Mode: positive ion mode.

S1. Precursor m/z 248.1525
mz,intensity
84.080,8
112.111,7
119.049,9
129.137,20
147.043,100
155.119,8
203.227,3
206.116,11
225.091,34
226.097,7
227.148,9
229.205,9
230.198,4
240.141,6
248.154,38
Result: By mass alone: 155.119 C8H15N2O+, 112.111 C7H14N+, 84.080 C5H10N+. No formula scored well. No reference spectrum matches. Elutes at 137 s.

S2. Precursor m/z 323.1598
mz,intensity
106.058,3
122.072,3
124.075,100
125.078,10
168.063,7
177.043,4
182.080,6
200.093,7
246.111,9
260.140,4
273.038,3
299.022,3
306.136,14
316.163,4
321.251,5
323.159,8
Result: Best ion formula, uncertain: C16H23N2O5+. Elutes at 139 s.
Peak assignments: m/z 124.075 C7H10NO+ | m/z 182.080 C9H12NO3+ | m/z 200.093 C9H14NO4+ | m/z 246.111 C14H16NO3+ | m/z 306.136 C16H20NO5+ | m/z 323.159 C16H23N2O5+ (precursor)

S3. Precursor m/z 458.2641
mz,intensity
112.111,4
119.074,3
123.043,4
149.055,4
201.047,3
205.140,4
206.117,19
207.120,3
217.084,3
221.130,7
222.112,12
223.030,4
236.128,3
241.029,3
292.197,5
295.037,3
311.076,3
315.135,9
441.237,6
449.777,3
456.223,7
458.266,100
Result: C25H36N3O5+; most likely C25H35N3O5 as [M+H]+. No structure assigned. Class: Phenols. This scan alone may not settle the call. Elutes at 143 s.
Peak assignments: m/z 112.111 C7H14N+ | m/z 123.043 C7H7O2+ | m/z 149.055 C4H9N2O4+ | m/z 206.117 C12H16NO2+ | m/z 221.130 C12H17N2O2+ | m/z 222.112 C12H16NO3+ | m/z 236.128 C13H18NO3+ | m/z 315.135 C17H19N2O4+ | m/z 441.237 C25H33N2O5+ | m/z 458.266 C25H36N3O5+ (precursor)
Structure candidates for C25H35N3O5 [M+H]+, most likely first: 0.14 O=C(CCc1ccc(O)c(O)c1)NCCCCNCCCNC(=O)CCc1cccc(O)c1 (in silico) | 0.03 O=C(CCc1ccc(O)c(O)c1)NCCCCNCCCNC(=O)CCc1ccc(O)cc1 (in silico) | 0.83 other

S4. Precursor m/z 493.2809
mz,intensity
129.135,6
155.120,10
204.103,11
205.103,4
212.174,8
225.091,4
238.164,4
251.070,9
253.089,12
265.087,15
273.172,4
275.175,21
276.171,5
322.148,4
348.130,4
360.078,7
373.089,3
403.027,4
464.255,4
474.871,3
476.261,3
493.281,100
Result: Tentatively O=C1C2c3cc(ccc3OC2c2ccc(O)cc2)C2CC(O)=NCCCN1CCCCNCCCN2 or a related isomer (C28H36N4O4, [M+H]+). This scan alone may not settle the call. Elutes at 145 s.
Peak assignments: m/z 204.103 C12H14NO2+ | m/z 212.174 C11H22N3O+ | m/z 225.091 C15H13O2+ | m/z 251.070 C16H11O3+ | m/z 265.087 C17H13O3+ | m/z 273.172 C15H21N4O+ | m/z 275.175 C16H23N2O2+ | m/z 276.171 C15H22N3O2+ | m/z 464.255 C27H34N3O4+ | m/z 493.281 C28H37N4O4+ (precursor)
Structure candidates for C28H36N4O4 [M+H]+, most likely first: 0.34 O=C1C2c3cc(ccc3OC2c2ccc(O)cc2)C2CC(O)=NCCCN1CCCCNCCCN2 | 0.10 O=C1CC2NCCCNCCCCN(CCCN1)C(=O)C1c3c(cccc32)OC1c1ccc(O)cc1 | 0.05 O=C1CC2NCCCNCCCCN(CCCN1)C(=O)C=Cc1ccc(O)c(c1)Oc1ccc2cc1 | 0.51 other

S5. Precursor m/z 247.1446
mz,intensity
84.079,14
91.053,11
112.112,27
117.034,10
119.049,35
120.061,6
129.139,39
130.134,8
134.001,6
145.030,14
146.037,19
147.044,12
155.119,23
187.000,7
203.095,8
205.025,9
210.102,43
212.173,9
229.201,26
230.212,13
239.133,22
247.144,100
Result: Best ion formula, uncertain: C14H19N2O2+. This scan alone may not settle the call. Elutes at 149 s.

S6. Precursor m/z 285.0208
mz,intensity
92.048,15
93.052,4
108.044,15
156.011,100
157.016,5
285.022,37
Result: Likely Sulfachloropyridazine, Nc1ccc(S(=O)(=O)Nc2ccc(Cl)nn2)cc1 (C10H9ClN4O2S, [M+H]+). Class: Benzene and substituted derivatives. Elutes at 150 s.
Peak assignments: m/z 92.048 C6H6N+ | m/z 108.044 C6H6NO+ | m/z 156.011 C6H6NO2S+ | m/z 285.022 C10H10ClN4O2S+ (precursor)
Structure candidates for C10H9ClN4O2S [M+H]+, most likely first: 0.87 Sulfachloropyridazine, Nc1ccc(S(=O)(=O)Nc2ccc(Cl)nn2)cc1 | 0.04 Sulfaclozine, Nc1ccc(S(=O)(=O)Nc2cncc(Cl)n2)cc1 | 0.09 other

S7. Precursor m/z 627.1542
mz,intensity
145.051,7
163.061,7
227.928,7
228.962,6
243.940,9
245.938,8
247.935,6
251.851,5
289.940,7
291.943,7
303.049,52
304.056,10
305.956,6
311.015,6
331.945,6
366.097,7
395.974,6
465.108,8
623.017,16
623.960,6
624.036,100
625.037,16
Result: Best ion formula, uncertain: C27H31O17+. Much of the strong signal is not assigned to this ion. Elutes at 150 s.

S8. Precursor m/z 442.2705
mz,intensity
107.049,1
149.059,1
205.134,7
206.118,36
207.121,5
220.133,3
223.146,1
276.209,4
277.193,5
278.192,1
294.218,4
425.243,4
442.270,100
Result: C25H36N3O4+; most likely C25H35N3O4 as [M+H]+. No structure assigned. Class: Phenols. Elutes at 154 s.
Peak assignments: m/z 205.134 C12H17N2O+ | m/z 206.118 C12H16NO2+ | m/z 220.133 C13H18NO2+ | m/z 277.193 C16H25N2O2+ | m/z 294.218 C16H28N3O2+ | m/z 425.243 C25H33N2O4+ | m/z 442.270 C25H36N3O4+ (precursor)
Structure candidates for C25H35N3O4 [M+H]+, most likely first: 0.11 NCCCCN(CCCNC(=O)CCc1ccc(O)cc1)C(=O)CCc1ccc(O)cc1 (in silico) | 0.05 O=C(CCc1ccc(O)cc1)NCCCCNCCCNC(=O)CCc1ccc(O)cc1 (in silico) | 0.84 other

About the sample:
Organism or sample type: Homo sapiens
Mass spectrometer: impact
Preparation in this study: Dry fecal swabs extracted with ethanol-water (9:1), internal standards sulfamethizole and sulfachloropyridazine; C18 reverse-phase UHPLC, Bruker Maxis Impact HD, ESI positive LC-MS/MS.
Extract: ethanol-water (9:1)
Method: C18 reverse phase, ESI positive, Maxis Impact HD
Clinical group: healthy
Material: feces
Time: day 18
Dataset: Malawi Legume Study
Accession: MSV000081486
